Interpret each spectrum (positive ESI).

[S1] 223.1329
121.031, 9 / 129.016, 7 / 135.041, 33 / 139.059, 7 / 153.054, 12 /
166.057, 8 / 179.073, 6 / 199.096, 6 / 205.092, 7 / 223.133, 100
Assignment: Composition C13H19O3+; not identified further. This scan alone may not settle the call. Retention time: 442 s.

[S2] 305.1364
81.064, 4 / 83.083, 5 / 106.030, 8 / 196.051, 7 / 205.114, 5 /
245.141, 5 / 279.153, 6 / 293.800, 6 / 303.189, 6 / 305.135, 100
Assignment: Tentative composition C15H22NaO5+. Another ion of the same compound would help confirm this. Retention time: 442 s.

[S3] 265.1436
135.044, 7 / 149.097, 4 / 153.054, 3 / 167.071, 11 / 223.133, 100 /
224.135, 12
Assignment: Ion C15H21O4+, likely [M+H]+ of C15H20O4; structure open. This scan alone may not settle the call. Retention time: 443 s.
Fragment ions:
- 135.044 = C8H7O2+
- 223.133 = C13H19O3+ (C2H2O lost)

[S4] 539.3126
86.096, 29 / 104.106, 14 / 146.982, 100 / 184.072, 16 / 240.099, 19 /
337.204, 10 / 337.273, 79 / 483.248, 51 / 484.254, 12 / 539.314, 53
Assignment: Low-mass fragments fit 86.096 C5H12N+. No formula scored well. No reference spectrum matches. Retention time: 445 s.

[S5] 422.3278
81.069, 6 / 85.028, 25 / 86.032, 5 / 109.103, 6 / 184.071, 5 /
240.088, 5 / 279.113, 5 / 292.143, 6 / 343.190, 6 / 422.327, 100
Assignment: Tentative composition C25H44NO4+. This scan alone may not settle the call. Retention time: 448 s.

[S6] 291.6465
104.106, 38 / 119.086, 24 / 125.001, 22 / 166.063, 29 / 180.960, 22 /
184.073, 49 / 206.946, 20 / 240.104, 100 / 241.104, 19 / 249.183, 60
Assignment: No formula scored well. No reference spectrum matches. Retention time: 449 s.

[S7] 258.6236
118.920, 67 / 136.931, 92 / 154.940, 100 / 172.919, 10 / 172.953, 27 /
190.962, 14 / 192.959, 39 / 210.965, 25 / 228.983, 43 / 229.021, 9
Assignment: Reads as inorganic or metal-containing ion. Retention time: 450 s.

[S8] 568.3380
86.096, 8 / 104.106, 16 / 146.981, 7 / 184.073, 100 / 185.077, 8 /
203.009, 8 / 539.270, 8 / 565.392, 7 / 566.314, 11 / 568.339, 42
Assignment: Probably LPC 22:6, C30H50NO7P, as [M+H]+. This scan alone may not settle the call. Retention time: 451 s.
Fragment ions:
- 86.096 = C5H12N+
- 203.009 = C7H8O5P+
- 568.339 = C30H51NO7P+ precursor

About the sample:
Sample origin: Homo sapiens
Acquired on: maXis 4G
Study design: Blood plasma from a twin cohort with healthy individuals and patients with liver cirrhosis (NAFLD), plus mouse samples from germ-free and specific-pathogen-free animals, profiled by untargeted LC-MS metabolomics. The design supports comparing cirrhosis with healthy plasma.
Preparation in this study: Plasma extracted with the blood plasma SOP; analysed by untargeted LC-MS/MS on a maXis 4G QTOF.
Clinical group: healthy
Material: blood plasma
Data set: Nobel twin study blood plasma
